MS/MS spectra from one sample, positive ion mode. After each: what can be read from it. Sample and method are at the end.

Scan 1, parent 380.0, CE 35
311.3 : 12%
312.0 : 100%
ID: Likely inorganic or metal-containing ion. A better scan would help confirm this. It comes off at 1926 s.

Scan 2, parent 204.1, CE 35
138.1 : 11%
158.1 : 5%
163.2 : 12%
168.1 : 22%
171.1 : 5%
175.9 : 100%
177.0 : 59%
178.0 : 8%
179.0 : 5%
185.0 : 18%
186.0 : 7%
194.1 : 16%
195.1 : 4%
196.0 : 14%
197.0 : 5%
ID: Tentative composition C8H14NOS2+. Another ion of the same compound would help confirm this. It comes off at 1940 s.

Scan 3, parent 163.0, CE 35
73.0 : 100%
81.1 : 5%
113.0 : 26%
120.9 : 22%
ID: Tentative composition C6H11OS2+. A better scan would help confirm this. It comes off at 1938 s.

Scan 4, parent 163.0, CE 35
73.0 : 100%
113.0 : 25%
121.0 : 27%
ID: Tentative composition C6H11OS2+. A better scan would help confirm this. It comes off at 1935 s.

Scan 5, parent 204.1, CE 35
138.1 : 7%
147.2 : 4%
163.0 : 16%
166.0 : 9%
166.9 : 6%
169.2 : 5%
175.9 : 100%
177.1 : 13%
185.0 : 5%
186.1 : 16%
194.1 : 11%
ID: Tentative composition C8H14NOS2+. Another ion of the same compound would help confirm this. It comes off at 1937 s.

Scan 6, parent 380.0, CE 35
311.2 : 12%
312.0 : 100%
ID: Likely inorganic or metal-containing ion. It comes off at 1858 s.

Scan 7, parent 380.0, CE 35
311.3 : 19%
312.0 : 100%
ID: Likely inorganic or metal-containing ion. A better scan would help confirm this. It comes off at 1940 s.

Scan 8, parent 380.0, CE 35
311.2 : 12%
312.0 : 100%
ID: Likely inorganic or metal-containing ion. It comes off at 1938 s.

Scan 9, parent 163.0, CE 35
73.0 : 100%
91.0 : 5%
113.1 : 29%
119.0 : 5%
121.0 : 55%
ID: Tentative composition C6H11OS2+. A better scan would help confirm this. It comes off at 1931 s.

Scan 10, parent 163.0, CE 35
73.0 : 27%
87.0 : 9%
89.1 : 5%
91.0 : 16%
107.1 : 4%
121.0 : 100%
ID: Likely inorganic or metal-containing ion. A better scan would help confirm this. It comes off at 1832 s.

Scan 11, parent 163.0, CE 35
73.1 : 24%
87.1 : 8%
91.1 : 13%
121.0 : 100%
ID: Likely inorganic or metal-containing ion. A better scan would help confirm this. It comes off at 1831 s.

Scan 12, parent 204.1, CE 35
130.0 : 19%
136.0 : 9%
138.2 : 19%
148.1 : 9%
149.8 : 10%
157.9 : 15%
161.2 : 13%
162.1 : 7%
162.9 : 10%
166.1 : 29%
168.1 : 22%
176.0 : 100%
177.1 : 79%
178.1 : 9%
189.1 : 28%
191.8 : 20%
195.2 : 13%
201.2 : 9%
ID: Tentative composition C8H14NOS2+. Another ion of the same compound would help confirm this. It comes off at 1935 s.

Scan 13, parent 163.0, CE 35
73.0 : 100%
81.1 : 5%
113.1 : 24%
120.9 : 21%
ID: Tentative composition C6H11OS2+. A better scan would help confirm this. It comes off at 1940 s.

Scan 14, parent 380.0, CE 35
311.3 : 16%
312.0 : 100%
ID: Likely inorganic or metal-containing ion. A better scan would help confirm this. It comes off at 1851 s.

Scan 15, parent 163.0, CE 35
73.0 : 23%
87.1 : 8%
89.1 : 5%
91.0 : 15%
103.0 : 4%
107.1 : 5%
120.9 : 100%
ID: Likely inorganic or metal-containing ion. A better scan would help confirm this. It comes off at 1839 s.

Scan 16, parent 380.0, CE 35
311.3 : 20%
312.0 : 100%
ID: Likely inorganic or metal-containing ion. A better scan would help confirm this. It comes off at 1928 s.

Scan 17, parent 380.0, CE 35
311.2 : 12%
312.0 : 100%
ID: Likely inorganic or metal-containing ion. A better scan would help confirm this. It comes off at 1941 s.

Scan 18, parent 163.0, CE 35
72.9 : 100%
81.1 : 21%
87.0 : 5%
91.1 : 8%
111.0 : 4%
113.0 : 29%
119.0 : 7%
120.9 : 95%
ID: Tentative composition C6H11OS2+. A better scan would help confirm this. It comes off at 1930 s.

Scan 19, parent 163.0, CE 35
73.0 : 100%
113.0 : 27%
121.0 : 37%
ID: Tentative composition C6H11OS2+. A better scan would help confirm this. It comes off at 1933 s.

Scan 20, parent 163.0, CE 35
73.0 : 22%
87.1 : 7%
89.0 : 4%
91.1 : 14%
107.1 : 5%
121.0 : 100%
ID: Likely inorganic or metal-containing ion. A better scan would help confirm this. It comes off at 1841 s.

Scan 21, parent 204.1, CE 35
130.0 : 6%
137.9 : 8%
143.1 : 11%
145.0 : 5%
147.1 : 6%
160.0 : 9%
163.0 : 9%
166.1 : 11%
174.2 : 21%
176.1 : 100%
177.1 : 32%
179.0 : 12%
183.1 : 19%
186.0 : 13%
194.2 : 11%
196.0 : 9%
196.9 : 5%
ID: Tentative composition C8H14NOS2+. Another ion of the same compound would help confirm this. It comes off at 1938 s.

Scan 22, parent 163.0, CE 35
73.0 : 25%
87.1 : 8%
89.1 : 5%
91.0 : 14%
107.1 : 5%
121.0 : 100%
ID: Likely inorganic or metal-containing ion. A better scan would help confirm this. It comes off at 1834 s.

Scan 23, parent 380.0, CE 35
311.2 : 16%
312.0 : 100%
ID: Likely inorganic or metal-containing ion. A better scan would help confirm this. It comes off at 1909 s.

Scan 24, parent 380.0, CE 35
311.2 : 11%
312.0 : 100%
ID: Likely inorganic or metal-containing ion. It comes off at 1900 s.

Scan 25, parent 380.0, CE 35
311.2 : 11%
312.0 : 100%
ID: Likely inorganic or metal-containing ion. It comes off at 1862 s.

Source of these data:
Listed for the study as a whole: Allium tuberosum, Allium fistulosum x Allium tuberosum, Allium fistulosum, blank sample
Mass spectrometer: LTQ-FT (Thermo Fisher Scientific)
This injection: tissue: leaf; cultivar: Kinumidori; organism: Allium tuberosum
Dataset: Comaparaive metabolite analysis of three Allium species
